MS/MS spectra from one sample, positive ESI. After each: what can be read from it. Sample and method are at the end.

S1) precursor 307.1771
	85.028 4 C4H5O2+
	95.050 3
	103.038 4 C4H7O3+
	109.101 3
	114.101 10
	115.086 3
	117.033 11 C8H5O+
	127.038 13 C6H7O3+
	145.029 40 C9H5O2+
	145.066 3
	149.057 3
	177.054 87 C10H9O3+ feruloyl acylium
	178.059 7
	205.128 4
	290.068 3
	307.177 100 C15H23N4O3+ precursor
Likely Feruloyl agmatine, COc1cc(C=CC(=O)NCCCCNC(=N)N)ccc1O (C15H22N4O3, [M+H]+). Class: Cinnamic acids and derivatives. (p = 0.82). Retention time: 1.7 min.
Ranked candidates for C15H22N4O3 [M+H]+: Feruloyl agmatine, COc1cc(C=CC(=O)NCCCCNC(=N)N)ccc1O, p=0.82; something else, p=0.18

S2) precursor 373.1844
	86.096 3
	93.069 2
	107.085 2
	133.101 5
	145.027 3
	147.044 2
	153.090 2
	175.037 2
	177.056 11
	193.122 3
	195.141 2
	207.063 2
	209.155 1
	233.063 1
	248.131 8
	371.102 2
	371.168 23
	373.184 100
Fragments with one fitting formula: 133.101 C10H13+, 107.085 C8H11+, 86.096 C5H12N+. No confident formula. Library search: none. Retention time: 1.7 min.

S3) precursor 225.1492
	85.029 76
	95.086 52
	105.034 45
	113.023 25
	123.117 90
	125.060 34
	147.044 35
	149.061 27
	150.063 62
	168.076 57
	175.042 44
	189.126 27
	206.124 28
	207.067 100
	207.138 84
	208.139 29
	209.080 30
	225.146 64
Losses from the precursor: H2O to 207.138. Fragments with one fitting formula: 125.060 C7H9O2+, 123.117 C9H15+, 113.023 C5H5O3+, 95.086 C7H11+, 85.029 C4H5O2+. No confident formula. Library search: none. Retention time: 1.8 min.

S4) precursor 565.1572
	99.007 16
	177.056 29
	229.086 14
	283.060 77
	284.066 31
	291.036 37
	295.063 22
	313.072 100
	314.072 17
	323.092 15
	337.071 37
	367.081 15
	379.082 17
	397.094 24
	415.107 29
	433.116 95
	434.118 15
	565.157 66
Ion formula probably C26H29O14+. A better scan would help confirm this. Retention time: 1.8 min.

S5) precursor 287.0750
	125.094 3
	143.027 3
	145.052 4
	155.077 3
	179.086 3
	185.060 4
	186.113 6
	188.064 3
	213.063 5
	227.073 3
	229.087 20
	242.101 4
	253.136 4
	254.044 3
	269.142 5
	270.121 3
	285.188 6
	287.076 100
No confident formula. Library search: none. Retention time: 1.8 min.

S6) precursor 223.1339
	81.069 21 C6H9+
	85.029 40 C4H5O2+
	95.086 20 C7H11+
	105.070 17 C8H9+
	113.025 22
	121.102 19
	123.117 36 C9H15+
	145.102 19 C11H13+
	149.061 100 C9H9O2+
	151.076 22 C9H11O2+
	159.117 32 C12H15+
	163.114 25
	167.072 89
	187.112 20 C13H15O+
	205.125 49
	207.069 44
	207.138 26
	223.134 25 C13H19O3+ precursor
Ion formula probably C13H19O3+. A better scan would help confirm this. (p = 0.88). Retention time: 1.8 min.

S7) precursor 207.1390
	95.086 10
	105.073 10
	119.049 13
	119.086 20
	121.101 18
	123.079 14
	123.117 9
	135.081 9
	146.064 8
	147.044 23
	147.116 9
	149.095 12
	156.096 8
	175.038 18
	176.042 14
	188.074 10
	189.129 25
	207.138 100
Ion formula C13H19O2+; adduct and structure open. A better scan would help confirm this. Retention time: 1.8 min.

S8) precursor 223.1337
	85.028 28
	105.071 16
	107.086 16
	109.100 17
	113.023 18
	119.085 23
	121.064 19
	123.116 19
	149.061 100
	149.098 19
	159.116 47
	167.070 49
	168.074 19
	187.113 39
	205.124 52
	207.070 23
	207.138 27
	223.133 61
Ion formula C13H19O3+; adduct and structure open. A better scan would help confirm this. Retention time: 1.8 min.

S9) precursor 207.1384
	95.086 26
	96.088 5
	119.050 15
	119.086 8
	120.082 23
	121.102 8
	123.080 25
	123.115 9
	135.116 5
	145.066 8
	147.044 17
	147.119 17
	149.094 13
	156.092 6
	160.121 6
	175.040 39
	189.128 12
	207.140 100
Losses from the precursor: H2O to 189.128. Fragments with one fitting formula: 135.116 C10H15+, 119.086 C9H11+, 95.086 C7H11+. No confident formula. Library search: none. Retention time: 1.8 min.

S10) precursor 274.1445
	143.075 3
	144.080 15 C10H10N+
	146.061 5
	172.074 18
	173.078 4
	174.092 3
	176.071 3 C10H10NO2+
	188.067 3
	196.113 3 C14H14N+
	202.087 61 C12H12NO2+
	203.090 4
	213.077 3
	216.102 3 C13H14NO2+
	224.109 9
	226.087 19 C14H12NO2+
	256.135 45
	257.137 5
	274.144 100 C16H20NO3+ precursor
Ion formula C16H20NO3+; adduct and structure open. A better scan would help confirm this. (p = 0.91). Retention time: 1.8 min.
Ranked candidates: OC1CCC23CCN(Cc4cc5c(cc42)OCO5)C3C1 as [M+H]+, p=0.11; Edulinine, COc1c(CC(O)C(C)(C)O)c(=O)n(C)c2ccccc12 as [M+H-H2O]+, p=0.10; COc1c(C=CC(C)(C)O)c(=O)n(C)c2ccccc12 as [M+H]+, p=0.03; C=C(C)C(O)Cc1c(OC)c2ccccc2n(C)c1=O as [M+H]+, p=0.03; something else, p=0.73

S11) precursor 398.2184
	112.075 5 C6H10NO+
	127.040 5
	130.086 35 C6H12NO2+
	131.089 7
	145.028 16 C9H5O2+
	145.049 7 C6H9O4+
	149.062 5
	151.078 5
	154.088 9
	174.076 99 C7H12NO4+
	175.080 5
	177.055 100 C10H9O3+
	195.077 5
	206.077 5
	237.125 5
	357.117 6
	396.200 5
	398.218 75 C20H32NO7+ precursor
Ion formula probably C20H32NO7+. A better scan would help confirm this. (p = 0.73). Retention time: 1.8 min.

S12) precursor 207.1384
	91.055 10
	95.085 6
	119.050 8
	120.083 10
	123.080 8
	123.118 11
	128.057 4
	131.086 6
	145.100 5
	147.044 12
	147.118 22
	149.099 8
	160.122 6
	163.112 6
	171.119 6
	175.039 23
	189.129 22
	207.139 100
Ion formula C13H19O2+; adduct and structure open. A better scan would help confirm this. Retention time: 1.8 min.

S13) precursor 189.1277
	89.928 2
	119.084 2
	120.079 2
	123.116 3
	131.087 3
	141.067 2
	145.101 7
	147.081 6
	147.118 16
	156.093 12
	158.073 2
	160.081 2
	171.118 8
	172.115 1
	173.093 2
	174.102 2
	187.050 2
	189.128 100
Ion formula C13H17O+; adduct and structure open. A better scan would help confirm this. Retention time: 1.8 min.

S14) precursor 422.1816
	124.038 6
	130.066 6 C9H8N+
	147.092 13
	154.124 11
	156.139 7 C9H18NO+
	172.135 35
	173.139 6
	174.149 8 C9H20NO2+
	176.071 62 C10H10NO2+
	188.071 38 C11H10NO2+
	210.091 18 C14H12NO+
	211.092 9
	212.071 15 C13H10NO2+
	242.117 94 C15H16NO2+
	243.122 16
	260.128 51 C15H18NO3+
	261.136 10 C15H19NO3+•
	422.182 100 C21H28NO8+ precursor
C21H28NO8+; most likely C21H27NO8 as [M+H]+. No structure assigned. Class: Quinolines and derivatives. A better scan would help confirm this. (p = 0.88). Retention time: 1.8 min.

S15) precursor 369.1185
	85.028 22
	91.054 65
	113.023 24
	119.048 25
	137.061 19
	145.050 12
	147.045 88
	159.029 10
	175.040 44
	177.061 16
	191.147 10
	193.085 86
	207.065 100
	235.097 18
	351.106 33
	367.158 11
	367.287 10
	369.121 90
Losses from the precursor: C6H10O5 to 207.065, C6H8O6 to 193.085. Fragments with one fitting formula: 159.029 C6H7O5+, 113.023 C5H5O3+, 91.054 C7H7+, 85.028 C4H5O2+. Commonly read as 91.054 (benzyl or tropylium), though other structures fit. No confident formula. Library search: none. Retention time: 1.9 min.

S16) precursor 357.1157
	81.069 2 C6H9+
	85.028 3 C4H5O2+
	121.100 2
	127.040 5
	130.085 6
	131.088 3
	163.074 2 C8H12NaO2+
	167.105 2
	177.054 2
	179.106 2 C11H15O2+
	197.118 18 C11H17O3+
	245.068 2
	287.046 2
	289.056 3
	313.127 11 C13H22NaO7+
	342.227 3
	355.231 4
	357.116 100
Ion formula probably C14H22NaO9+. A better scan would help confirm this. (p = 0.81). Retention time: 1.9 min.

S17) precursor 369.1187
	85.028 17 C4H5O2+
	91.054 76 C7H7+
	97.028 19 C5H5O2+
	113.024 13 C5H5O3+
	119.049 17 C8H7O+
	141.019 20
	147.043 100 C9H7O2+
	148.047 11
	159.030 12 C6H7O5+
	175.038 29 C10H7O3+
	177.053 21
	193.086 56 C11H13O3+
	207.067 73
	235.099 30
	351.106 30
	367.168 11
	367.292 11
	369.116 68 C17H21O9+ precursor
C17H21O9+; most likely C17H20O9 as [M+H]+. No structure assigned. A better scan would help confirm this. (p = 0.81). Retention time: 1.9 min.

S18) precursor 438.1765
	130.067 6
	135.117 4 C10H15+
	177.053 4
	188.071 24 C11H10NO2+
	216.101 23 C13H14NO2+
	217.104 4
	218.082 6 C12H12NO3+
	225.075 4 C11H13O5+
	230.118 9 C14H16NO2+
	240.099 7 C12H16O5+•
	258.114 35
	259.117 5
	276.123 34 C15H18NO4+
	277.126 7
	278.142 5
	289.050 6
	436.224 7
	438.176 100 C21H28NO9+ precursor
C21H28NO9+; most likely C21H27NO9 as [M+H]+. No structure assigned. (p = 0.93). Retention time: 1.9 min.

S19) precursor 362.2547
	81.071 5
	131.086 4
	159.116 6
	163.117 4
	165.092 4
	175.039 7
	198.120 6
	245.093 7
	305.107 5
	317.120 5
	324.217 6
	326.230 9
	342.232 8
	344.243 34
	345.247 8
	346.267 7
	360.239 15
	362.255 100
Ion formula probably C18H36NO6+. A better scan would help confirm this. Retention time: 1.9 min.

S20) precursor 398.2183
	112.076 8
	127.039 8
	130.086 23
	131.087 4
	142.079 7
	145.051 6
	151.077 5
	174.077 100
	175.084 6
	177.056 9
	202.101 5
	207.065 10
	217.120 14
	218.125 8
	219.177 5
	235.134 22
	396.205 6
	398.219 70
Ion formula probably C20H32NO7+. A better scan would help confirm this. Retention time: 1.9 min.

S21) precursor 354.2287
	85.029 5 C4H5O2+
	105.070 4
	127.039 4
	130.087 100 C6H12NO2+
	131.089 4
	145.048 3
	249.062 3
	313.127 6
	354.229 50 C19H32NO5+ precursor
Ion formula probably C19H32NO5+. A better scan would help confirm this. (p = 0.55). Retention time: 1.9 min.

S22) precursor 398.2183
	112.076 17 C6H10NO+
	127.039 10 C6H7O3+
	130.087 27 C6H12NO2+
	145.056 6
	157.101 12 C12H13+
	159.119 8
	174.077 100
	174.113 6 C8H16NO3+
	175.038 9 C10H7O3+
	185.095 8
	202.099 9
	207.066 14
	217.122 27 C14H17O2+
	235.134 41 C14H19O3+
	236.140 7
	239.126 8
	396.199 10
	398.219 54 C20H32NO7+ precursor
Ion formula probably C20H32NO7+. A better scan would help confirm this. (p = 0.80). Retention time: 1.9 min.

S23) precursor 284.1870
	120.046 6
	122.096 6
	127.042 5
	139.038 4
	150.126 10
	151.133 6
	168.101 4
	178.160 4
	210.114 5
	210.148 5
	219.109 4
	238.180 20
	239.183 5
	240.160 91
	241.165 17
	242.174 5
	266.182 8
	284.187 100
Losses from the precursor: CH2O2 to 238.180. Fragments with one fitting formula: 122.096 C8H12N+. Tentative formulas, best first: C15H26NO4+ 0.43. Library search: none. Retention time: 2.0 min.

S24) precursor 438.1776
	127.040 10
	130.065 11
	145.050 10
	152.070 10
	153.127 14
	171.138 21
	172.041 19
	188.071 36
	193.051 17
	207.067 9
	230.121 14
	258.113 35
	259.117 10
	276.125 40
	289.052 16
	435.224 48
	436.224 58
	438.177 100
Ion formula C21H28NO9+; adduct and structure open. A better scan would help confirm this. Retention time: 2.0 min.

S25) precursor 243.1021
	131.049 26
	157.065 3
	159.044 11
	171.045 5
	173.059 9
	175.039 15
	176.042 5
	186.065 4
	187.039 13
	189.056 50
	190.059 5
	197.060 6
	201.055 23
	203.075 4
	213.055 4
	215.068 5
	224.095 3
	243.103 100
Losses from the precursor: C3H6 to 201.055, C2H6O to 197.060, C4H8 to 187.039, C5H8 to 175.039. No confident formula. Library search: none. Retention time: 2.0 min.

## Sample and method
Source: Citrus sinensis
Acquired on: maXis 4G
Preparation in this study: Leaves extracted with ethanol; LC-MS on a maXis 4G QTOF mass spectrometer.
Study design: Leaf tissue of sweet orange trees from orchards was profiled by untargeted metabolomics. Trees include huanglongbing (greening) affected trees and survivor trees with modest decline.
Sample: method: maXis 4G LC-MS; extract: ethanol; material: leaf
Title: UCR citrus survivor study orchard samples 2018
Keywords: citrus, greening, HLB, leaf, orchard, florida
